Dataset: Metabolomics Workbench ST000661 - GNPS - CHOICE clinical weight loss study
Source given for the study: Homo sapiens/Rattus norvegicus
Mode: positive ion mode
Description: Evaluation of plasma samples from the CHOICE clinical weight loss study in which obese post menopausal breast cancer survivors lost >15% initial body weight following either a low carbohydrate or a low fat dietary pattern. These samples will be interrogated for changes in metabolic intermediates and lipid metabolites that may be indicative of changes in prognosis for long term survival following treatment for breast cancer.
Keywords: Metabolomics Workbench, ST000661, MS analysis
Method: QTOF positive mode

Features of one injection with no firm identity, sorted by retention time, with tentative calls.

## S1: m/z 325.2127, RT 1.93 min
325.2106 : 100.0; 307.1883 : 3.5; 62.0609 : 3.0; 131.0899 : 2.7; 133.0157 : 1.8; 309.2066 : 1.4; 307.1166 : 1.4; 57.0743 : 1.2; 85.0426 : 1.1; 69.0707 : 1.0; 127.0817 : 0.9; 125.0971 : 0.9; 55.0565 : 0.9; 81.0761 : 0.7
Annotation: Fragments with one fitting formula: 125.0971 C8H13O+, 69.0707 C5H9+, 62.0609 C2H8NO+. No confident formula. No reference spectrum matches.

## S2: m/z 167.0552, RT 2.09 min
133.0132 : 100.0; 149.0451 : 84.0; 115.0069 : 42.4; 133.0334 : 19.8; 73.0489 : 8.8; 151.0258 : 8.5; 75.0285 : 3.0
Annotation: Ion formula probably C5H11O6+. The call may need more than this one scan.
Peak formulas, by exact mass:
- m/z 149.0451 C5H9O5+ (loss of H2O)
- m/z 133.0132 C4H5O5+ (loss of CH6O)
Candidates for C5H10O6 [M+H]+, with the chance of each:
- Xylonic acid, O=C(O)C(O)C(O)C(O)CO, p=0.21
- Xylan,Birch, OC1OC(O)C(O)C(O)C1O, p=0.04
- not listed, p=0.75

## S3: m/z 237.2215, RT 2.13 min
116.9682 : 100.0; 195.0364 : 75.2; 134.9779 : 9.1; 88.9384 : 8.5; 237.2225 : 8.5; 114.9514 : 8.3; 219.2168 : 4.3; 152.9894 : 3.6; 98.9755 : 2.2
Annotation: Ion formula probably C16H29O+. Another ion of the same compound would help confirm this. Some main peaks are unassigned, so the spectrum may be mixed.

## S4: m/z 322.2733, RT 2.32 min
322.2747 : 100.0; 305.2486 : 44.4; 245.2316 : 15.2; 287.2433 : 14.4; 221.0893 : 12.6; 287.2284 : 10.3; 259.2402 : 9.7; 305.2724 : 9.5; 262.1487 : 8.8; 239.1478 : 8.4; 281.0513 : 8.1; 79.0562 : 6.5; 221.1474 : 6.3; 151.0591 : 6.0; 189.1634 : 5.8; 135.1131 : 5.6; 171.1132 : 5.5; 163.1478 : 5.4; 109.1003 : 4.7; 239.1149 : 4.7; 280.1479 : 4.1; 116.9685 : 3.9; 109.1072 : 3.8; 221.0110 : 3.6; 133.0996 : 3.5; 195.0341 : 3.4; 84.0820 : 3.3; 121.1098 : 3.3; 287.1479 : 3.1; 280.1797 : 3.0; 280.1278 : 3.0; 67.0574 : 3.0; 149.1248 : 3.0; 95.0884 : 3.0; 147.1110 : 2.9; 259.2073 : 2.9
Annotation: Composition C20H36NO2+; not identified further.

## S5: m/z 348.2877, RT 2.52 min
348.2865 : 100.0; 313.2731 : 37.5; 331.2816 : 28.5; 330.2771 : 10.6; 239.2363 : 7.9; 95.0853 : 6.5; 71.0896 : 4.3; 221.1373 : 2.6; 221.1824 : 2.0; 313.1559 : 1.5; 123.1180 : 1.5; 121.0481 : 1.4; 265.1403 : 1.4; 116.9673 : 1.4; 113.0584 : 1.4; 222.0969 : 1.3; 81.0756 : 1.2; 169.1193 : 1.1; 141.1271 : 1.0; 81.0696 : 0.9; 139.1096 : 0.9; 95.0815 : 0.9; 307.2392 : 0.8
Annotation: Tentatively the lipid NAE 18:1 (C20H39NO2, [M+Na]+). Another ion of the same compound would help confirm this.
Peak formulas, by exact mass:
- m/z 348.2865 C20H39NNaO2+ precursor
- m/z 330.2771 C20H37NNaO+ (loss of H2O)
- m/z 239.2363 C16H31O+
- m/z 95.0853 C7H11+

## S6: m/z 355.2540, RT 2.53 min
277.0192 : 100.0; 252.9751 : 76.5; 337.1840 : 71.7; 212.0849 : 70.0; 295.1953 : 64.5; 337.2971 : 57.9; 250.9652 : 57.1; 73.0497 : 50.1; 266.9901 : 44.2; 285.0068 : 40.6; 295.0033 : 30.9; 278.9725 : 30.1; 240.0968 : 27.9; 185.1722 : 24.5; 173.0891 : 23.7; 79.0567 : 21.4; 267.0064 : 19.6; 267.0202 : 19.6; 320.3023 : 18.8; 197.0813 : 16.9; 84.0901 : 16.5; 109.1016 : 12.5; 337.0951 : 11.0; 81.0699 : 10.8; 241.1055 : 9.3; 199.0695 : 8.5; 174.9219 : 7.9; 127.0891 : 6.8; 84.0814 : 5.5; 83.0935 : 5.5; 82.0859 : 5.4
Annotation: Fragments with one fitting formula: 109.1016 C8H13+, 84.0814 C5H10N+, 81.0699 C6H9+. No confident formula. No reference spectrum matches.

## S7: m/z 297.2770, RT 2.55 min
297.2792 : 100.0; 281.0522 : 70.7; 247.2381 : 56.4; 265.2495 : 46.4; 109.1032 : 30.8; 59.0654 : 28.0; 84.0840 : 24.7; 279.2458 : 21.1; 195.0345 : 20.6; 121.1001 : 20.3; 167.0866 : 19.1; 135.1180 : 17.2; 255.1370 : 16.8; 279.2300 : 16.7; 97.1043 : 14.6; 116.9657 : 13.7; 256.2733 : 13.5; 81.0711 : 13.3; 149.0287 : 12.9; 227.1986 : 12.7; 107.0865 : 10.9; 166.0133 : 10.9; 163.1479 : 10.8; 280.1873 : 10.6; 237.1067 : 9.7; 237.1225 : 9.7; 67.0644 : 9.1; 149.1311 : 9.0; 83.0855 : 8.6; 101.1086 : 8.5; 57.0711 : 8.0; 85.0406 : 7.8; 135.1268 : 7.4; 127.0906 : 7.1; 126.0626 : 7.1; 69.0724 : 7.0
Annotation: Fragments with one fitting formula: 85.0406 C3H5N2O+, 83.0855 C6H11+, 81.0711 C6H9+. No confident formula. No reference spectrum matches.

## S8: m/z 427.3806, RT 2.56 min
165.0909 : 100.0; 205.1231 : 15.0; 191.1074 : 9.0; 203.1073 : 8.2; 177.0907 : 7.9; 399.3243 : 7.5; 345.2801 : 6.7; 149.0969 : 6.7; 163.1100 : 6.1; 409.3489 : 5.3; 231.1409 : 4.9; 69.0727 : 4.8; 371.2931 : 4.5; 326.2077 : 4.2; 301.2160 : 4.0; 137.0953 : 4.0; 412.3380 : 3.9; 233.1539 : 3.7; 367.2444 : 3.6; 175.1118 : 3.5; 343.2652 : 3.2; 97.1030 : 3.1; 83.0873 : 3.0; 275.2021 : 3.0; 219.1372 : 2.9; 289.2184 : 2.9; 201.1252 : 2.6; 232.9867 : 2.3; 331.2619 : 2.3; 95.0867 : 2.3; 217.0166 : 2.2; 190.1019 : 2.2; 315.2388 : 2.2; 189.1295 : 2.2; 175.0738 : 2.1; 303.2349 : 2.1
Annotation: Ion formula probably C26H51O4+.
Peak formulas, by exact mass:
- m/z 165.0909 C10H13O2+
- m/z 149.0969 C10H13O+
